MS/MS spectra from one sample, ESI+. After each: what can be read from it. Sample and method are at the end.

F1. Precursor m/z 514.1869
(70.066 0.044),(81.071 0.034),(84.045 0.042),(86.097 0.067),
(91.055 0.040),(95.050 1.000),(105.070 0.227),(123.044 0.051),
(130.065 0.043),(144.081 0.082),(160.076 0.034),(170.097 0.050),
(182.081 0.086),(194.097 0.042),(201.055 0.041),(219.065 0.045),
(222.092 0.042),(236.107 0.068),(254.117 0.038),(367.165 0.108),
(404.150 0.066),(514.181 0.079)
By mass alone: 144.081 C10H10N+, 123.044 C7H7O2+, 105.070 C8H9+, 95.050 C6H7O+, 86.097 C5H12N+. Candidate ion formulas, none certain: C30H28NO7+ (score 0.49, explains 100%). RT 11.5 min.

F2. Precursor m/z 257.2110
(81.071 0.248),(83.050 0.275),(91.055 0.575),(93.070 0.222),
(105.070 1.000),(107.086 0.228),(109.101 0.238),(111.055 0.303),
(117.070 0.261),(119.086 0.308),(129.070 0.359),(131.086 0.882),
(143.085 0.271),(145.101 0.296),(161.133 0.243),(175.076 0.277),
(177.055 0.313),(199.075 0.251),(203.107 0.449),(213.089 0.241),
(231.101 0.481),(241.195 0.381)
Candidate ion formulas, none certain: C15H29O3+ (score 0.58, explains 53%). Assuming C15H29O3+: fragments: 161.133 C12H17+, 131.086 C10H11+, 119.086 C9H11+, 117.070 C9H9+, 109.101 C8H13+, 107.086 C8H11+, 105.070 C8H9+, 93.070 C7H9+, 91.055 C7H7+, 83.050 C5H7O+, 81.071 C6H9+. RT 11.6 min.

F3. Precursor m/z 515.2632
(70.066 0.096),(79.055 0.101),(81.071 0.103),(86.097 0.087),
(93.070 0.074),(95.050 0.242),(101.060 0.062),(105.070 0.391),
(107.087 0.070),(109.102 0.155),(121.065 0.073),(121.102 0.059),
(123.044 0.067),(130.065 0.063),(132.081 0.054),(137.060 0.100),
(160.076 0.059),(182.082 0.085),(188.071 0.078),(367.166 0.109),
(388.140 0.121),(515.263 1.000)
By mass alone: 132.081 C9H10N+, 130.065 C9H8N+, 123.044 C7H7O2+, 121.102 C9H13+, 121.065 C8H9O+, 109.102 C8H13+, 105.070 C8H9+, 95.050 C6H7O+, 93.070 C7H9+, 79.055 C6H7+. RT 11.5 min.

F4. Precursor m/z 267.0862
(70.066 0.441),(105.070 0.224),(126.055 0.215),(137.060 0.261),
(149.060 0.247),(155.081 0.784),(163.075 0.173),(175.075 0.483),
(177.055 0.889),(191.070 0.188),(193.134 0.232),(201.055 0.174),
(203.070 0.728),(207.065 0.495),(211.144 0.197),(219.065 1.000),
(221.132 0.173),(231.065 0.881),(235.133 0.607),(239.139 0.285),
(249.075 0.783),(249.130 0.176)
Losses from the precursor: H2O to 249.075, 2 H2O to 231.065, C2H4O2 to 207.065, CH2O2 + H2O to 203.070. By mass alone: 155.081 C7H11N2O2+, 126.055 C6H8NO2+, 105.070 C8H9+. RT 11.7 min.

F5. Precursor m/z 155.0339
(70.066 0.065),(71.050 0.861) = C4H7O+,(72.938 0.316),(81.034 1.000) = C5H5O+,
(81.070 0.232),(83.013 0.095) = C4H3O2+,(85.065 0.094),(91.055 0.051),
(95.050 0.167),(95.086 0.191),(97.065 0.068),(99.045 0.434) = C5H7O2+,
(109.029 0.483) = C6H5O2+,(109.065 0.051),(109.102 0.132),(113.964 0.309),
(127.039 0.516) = C6H7O3+,(127.087 0.075),(131.974 0.139),(137.023 0.696) = C7H5O3+,
(137.060 0.060),(155.034 0.229) = precursor
[M+H]+ of C7H6O4; probably patulin, O=C1C=C2C(=CCOC2O)O1 or a near isomer. Estimated probability 0.72. RT 11.6 min.
Chance of each structure for C7H6O4 [M+H]+: patulin, O=C1C=C2C(=CCOC2O)O1 (48%); neopatulin, O=C1C=C2COC(O)C=C2O1 (6%); none of these (46%)

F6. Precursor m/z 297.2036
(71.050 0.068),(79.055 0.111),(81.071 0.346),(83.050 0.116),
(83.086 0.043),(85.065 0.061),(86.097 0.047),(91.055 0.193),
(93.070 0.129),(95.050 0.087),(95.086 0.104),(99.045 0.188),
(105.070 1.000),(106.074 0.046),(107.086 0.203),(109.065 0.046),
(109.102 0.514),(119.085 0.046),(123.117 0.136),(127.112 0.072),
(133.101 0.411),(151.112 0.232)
By mass alone: 127.112 C8H15O+, 95.086 C7H11+, 95.050 C6H7O+, 93.070 C7H9+, 91.055 C7H7+, 85.065 C5H9O+, 83.050 C5H7O+, 81.071 C6H9+, 79.055 C6H7+. RT 11.6 min.

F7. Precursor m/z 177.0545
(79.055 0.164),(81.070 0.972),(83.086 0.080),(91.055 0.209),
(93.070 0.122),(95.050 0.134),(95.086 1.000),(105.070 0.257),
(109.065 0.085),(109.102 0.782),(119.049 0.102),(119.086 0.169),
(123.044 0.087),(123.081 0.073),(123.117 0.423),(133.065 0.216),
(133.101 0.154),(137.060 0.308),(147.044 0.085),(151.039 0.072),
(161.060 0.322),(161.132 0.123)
The ion is C10H9O3+. RT 11.6 min.

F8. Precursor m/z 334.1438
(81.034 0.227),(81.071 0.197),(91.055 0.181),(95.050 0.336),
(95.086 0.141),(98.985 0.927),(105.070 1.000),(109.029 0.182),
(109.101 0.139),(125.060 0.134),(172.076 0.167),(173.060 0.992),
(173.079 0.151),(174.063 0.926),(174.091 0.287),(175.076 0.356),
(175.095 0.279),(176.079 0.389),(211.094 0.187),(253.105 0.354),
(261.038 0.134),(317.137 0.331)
By mass alone: 125.060 C7H9O2+, 109.101 C8H13+, 109.029 C6H5O2+, 105.070 C8H9+, 95.086 C7H11+, 95.050 C6H7O+, 91.055 C7H7+, 81.071 C6H9+, 81.034 C5H5O+. RT 11.5 min.

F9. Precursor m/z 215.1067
(79.055 0.395) = C6H7+,(81.071 0.545) = C6H9+,(91.055 0.309) = C7H7+,(93.070 0.597) = C7H9+,
(95.086 0.326) = C7H11+,(97.102 0.335),(105.070 0.606) = C8H9+,(107.086 0.465) = C8H11+,
(119.086 0.333) = C9H11+,(121.101 1.000),(125.096 0.216),(129.070 0.203) = C10H9+,
(131.086 0.370) = C10H11+,(133.101 0.204) = C10H13+,(139.112 0.769),(143.086 0.330) = C11H11+,
(149.096 0.229) = C10H13O+,(157.101 0.222) = C12H13+,(161.060 0.399) = C10H9O2+,(175.075 0.179) = C11H11O2+,
(189.090 0.197),(199.149 0.189)
Ion formula probably C14H15O2+. Estimated probability 0.78. RT 11.5 min.

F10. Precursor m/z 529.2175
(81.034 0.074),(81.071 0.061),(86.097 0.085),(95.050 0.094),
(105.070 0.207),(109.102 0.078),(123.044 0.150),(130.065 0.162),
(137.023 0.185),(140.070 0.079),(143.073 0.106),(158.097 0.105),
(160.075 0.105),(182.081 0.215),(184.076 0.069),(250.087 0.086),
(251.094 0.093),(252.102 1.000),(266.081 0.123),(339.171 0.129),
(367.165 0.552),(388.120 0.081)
Losses from the precursor: C6H10O5 to 367.165. By mass alone: 158.097 C11H12N+, 130.065 C9H8N+, 123.044 C7H7O2+, 109.102 C8H13+, 105.070 C8H9+, 95.050 C6H7O+, 86.097 C5H12N+, 81.071 C6H9+, 81.034 C5H5O+. RT 11.7 min.

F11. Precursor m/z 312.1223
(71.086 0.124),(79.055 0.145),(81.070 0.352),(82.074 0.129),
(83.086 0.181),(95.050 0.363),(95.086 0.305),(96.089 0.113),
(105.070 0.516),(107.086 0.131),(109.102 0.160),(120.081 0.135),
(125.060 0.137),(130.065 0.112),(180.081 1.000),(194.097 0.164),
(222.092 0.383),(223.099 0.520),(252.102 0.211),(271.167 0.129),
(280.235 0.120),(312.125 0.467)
Losses from the precursor: C2H4O2 to 252.102, C5H8O4 to 180.081. By mass alone: 130.065 C9H8N+, 125.060 C7H9O2+, 120.081 C8H10N+, 109.102 C8H13+, 107.086 C8H11+, 105.070 C8H9+, 95.086 C7H11+, 95.050 C6H7O+, 83.086 C6H11+, 81.070 C6H9+. Candidate ion formulas, none certain: C10H22N3O6S+ (score 0.43, explains 78%). RT 11.7 min.

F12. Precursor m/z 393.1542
(85.029 0.170) = C4H5O2+,(101.060 0.103) = C5H9O2+,(105.070 0.359) = C8H9+,(149.060 0.094) = C9H9O2+,
(159.092 0.091),(175.075 0.119) = C11H11O2+,(177.055 0.629) = C10H9O3+,(179.034 0.243) = C9H7O4+,
(191.034 0.157) = C10H7O4+,(203.107 0.387) = C13H15O2+,(205.050 0.304) = C11H9O4+,(207.065 0.181) = C11H11O4+,
(213.091 0.160) = C14H13O2+,(215.107 0.230) = C14H15O2+,(231.101 0.459) = C14H15O3+,(233.081 0.145) = C13H13O4+,
(235.060 0.753) = C12H11O5+,(241.086 0.091) = C15H13O3+,(252.101 0.124),(259.096 1.000) = C15H15O4+,
(277.107 0.323) = C15H17O5+,(361.128 0.127) = C19H21O7+
C20H25O8+; most likely C20H24O8 as [M+H]+. No structure assigned. Estimated probability 0.78. RT 11.6 min.

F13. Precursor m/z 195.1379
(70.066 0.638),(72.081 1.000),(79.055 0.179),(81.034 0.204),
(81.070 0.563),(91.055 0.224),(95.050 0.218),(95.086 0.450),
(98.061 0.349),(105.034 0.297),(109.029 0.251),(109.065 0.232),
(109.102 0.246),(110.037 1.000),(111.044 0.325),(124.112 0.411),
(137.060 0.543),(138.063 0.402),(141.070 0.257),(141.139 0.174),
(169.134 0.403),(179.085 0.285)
By mass alone: 141.139 C8H17N2+, 124.112 C8H14N+, 111.044 C6H7O2+, 109.102 C8H13+, 109.065 C7H9O+, 109.029 C6H5O2+, 95.086 C7H11+, 95.050 C6H7O+, 91.055 C7H7+, 81.070 C6H9+, 81.034 C5H5O+, 79.055 C6H7+. RT 11.5 min.

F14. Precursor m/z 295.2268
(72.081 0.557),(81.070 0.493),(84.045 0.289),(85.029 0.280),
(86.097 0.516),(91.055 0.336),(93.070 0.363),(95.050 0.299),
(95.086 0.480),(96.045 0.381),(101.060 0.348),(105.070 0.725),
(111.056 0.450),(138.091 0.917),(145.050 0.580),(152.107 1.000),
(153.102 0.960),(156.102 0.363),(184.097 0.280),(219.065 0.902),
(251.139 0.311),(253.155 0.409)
By mass alone: 105.070 C8H9+, 101.060 C5H9O2+, 95.086 C7H11+, 95.050 C6H7O+, 93.070 C7H9+, 91.055 C7H7+, 86.097 C5H12N+, 85.029 C4H5O2+, 84.045 C4H6NO+, 81.070 C6H9+, 72.081 C4H10N+. RT 11.5 min.

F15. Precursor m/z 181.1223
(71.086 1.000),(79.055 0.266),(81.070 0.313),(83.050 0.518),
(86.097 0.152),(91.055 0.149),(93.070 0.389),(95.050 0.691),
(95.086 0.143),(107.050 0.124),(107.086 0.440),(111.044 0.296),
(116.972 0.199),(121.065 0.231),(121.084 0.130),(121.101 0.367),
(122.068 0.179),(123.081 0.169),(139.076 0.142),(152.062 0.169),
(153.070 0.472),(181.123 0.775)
Losses from the precursor: C3H6 to 139.076, C2H4O2 to 121.101. By mass alone: 123.081 C8H11O+, 121.101 C9H13+, 121.065 C8H9O+, 111.044 C6H7O2+, 107.086 C8H11+, 107.050 C7H7O+, 95.086 C7H11+, 95.050 C6H7O+, 93.070 C7H9+, 91.055 C7H7+, 86.097 C5H12N+, 83.050 C5H7O+, 81.070 C6H9+, 79.055 C6H7+. RT 11.5 min.

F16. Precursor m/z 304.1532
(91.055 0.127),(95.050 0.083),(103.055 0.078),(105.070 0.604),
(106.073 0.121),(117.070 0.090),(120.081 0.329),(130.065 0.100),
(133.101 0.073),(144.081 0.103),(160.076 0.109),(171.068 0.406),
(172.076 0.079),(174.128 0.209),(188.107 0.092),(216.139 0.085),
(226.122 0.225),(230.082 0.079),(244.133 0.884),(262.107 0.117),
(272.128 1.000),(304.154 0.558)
Losses from the precursor: CH4O to 272.128, C3H6 to 262.107, C2H4O2 to 244.133. By mass alone: 174.128 C12H16N+, 172.076 C11H10NO+, 144.081 C10H10N+, 133.101 C10H13+, 130.065 C9H8N+, 120.081 C8H10N+, 117.070 C9H9+, 105.070 C8H9+, 103.055 C8H7+, 95.050 C6H7O+, 91.055 C7H7+. RT 11.5 min.

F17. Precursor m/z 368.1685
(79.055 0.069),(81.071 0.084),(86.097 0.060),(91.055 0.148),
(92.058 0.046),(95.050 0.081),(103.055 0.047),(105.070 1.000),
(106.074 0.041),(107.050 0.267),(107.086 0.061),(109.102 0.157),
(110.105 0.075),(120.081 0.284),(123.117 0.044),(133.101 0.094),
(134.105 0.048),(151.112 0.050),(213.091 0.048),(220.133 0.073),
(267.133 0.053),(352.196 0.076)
By mass alone: 151.112 C10H15O+, 133.101 C10H13+, 120.081 C8H10N+, 109.102 C8H13+, 107.086 C8H11+, 107.050 C7H7O+, 105.070 C8H9+, 95.050 C6H7O+, 91.055 C7H7+, 86.097 C5H12N+, 79.055 C6H7+. Candidate ion formulas, none certain: C22H26NO2S+ (score 0.11, explains 77%). RT 11.5 min.

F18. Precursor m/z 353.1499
(105.070 0.738) = C8H9+,(108.045 0.405) = C6H6NO+,(112.040 0.517) = C5H6NO2+,(130.065 0.253) = C9H8N+,
(138.055 0.495) = C7H8NO2+,(142.050 0.328) = C6H8NO3+,(144.081 0.220) = C10H10N+,(146.060 0.785) = C9H8NO+,
(154.050 1.000) = C7H8NO3+,(162.091 0.228) = C10H12NO+,(165.055 0.576) = C9H9O3+,(166.050 0.233) = C8H8NO3+,
(174.091 0.289) = C11H12NO+,(202.123 0.275) = C13H16NO+,(214.123 0.377) = C14H16NO+,(215.130 0.462) = C14H17NO+•,
(216.138 0.211) = C14H18NO+,(217.008 0.362),(254.118 0.372) = C16H16NO2+,(271.144 0.863) = C16H19N2O2+,
(287.050 0.237),(337.155 0.346)
C20H21N2O4+; most likely C20H20N2O4 as [M+H]+. No structure assigned. This scan alone may not settle the call. Estimated probability 0.74. RT 11.6 min.

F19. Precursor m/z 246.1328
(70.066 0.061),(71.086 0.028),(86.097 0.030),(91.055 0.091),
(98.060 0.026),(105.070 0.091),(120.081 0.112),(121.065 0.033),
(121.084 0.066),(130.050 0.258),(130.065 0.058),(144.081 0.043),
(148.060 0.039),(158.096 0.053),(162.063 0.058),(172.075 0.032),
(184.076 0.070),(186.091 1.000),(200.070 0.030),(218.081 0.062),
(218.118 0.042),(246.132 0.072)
By mass alone: 130.050 C5H8NO3+, 120.081 C8H10N+, 105.070 C8H9+, 91.055 C7H7+. RT 11.5 min.

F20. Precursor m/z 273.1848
(79.055 0.044) = C6H7+,(80.058 0.021),(88.076 0.021),(95.050 0.039),
(103.055 0.049) = C8H7+,(105.070 1.000) = C8H9+,(106.074 0.748),(117.070 0.028),
(118.074 0.027),(120.081 0.026),(159.068 0.037),(160.075 0.024),
(228.102 0.050),(246.113 0.041),(246.149 0.051)
C18H25O2+; most likely C18H24O2 as [M+H]+. No structure assigned. Estimated probability 0.79. RT 11.5 min.

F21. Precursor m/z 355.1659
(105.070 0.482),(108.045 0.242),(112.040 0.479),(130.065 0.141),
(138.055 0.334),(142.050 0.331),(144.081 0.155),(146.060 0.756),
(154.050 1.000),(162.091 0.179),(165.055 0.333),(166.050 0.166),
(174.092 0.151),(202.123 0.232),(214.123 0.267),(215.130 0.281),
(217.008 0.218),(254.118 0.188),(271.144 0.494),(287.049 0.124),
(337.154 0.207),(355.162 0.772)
Candidate ion formulas, none certain: C20H23N2O4+ (score 0.85, explains 88%). The first would be C20H22N2O4 as [M+H]+. Assuming C20H23N2O4+: fragment formulas: 271.144 C16H19N2O2+, 254.118 C16H16NO2+, 214.123 C14H16NO+, 202.123 C13H16NO+, 174.092 C11H12NO+, 166.050 C8H8NO3+, 165.055 C9H9O3+, 162.091 C10H12NO+, 154.050 C7H8NO3+, 146.060 C9H8NO+, 144.081 C10H10N+, 142.050 C6H8NO3+, 138.055 C7H8NO2+, 130.065 C9H8N+, 112.040 C5H6NO2+, 108.045 C6H6NO+, 105.070 C8H9+. RT 11.6 min.

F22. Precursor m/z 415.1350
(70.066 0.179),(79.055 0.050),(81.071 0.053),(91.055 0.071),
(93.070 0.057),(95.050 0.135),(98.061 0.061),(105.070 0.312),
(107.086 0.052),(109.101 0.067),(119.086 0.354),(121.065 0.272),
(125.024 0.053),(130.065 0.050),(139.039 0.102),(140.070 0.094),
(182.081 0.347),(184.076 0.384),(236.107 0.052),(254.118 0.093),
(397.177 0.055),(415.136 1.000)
Candidate ion formulas, none certain: C17H23N2O10+ (score 0.78, explains 86%). The first would be C17H22N2O10 as [M+H]+. Assuming C17H23N2O10+: assigned ions: 254.118 C16H16NO2+, 236.107 C16H14NO+, 184.076 C12H10NO+, 182.081 C9H12NO3+, 140.070 C7H10NO2+, 139.039 C7H7O3+, 130.065 C9H8N+, 125.024 C6H5O3+, 121.065 C8H9O+, 119.086 C9H11+, 109.101 C8H13+, 107.086 C8H11+, 105.070 C8H9+, 98.061 C5H8NO+, 95.050 C6H7O+, 93.070 C7H9+, 91.055 C7H7+, 81.071 C6H9+, 79.055 C6H7+, 70.066 C4H8N+. RT 11.6 min.

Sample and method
Organism listed for the study: Streptomyces
MS platform: Q Exactive
Sample metadata: extract: methanol; genotype: wild type
Data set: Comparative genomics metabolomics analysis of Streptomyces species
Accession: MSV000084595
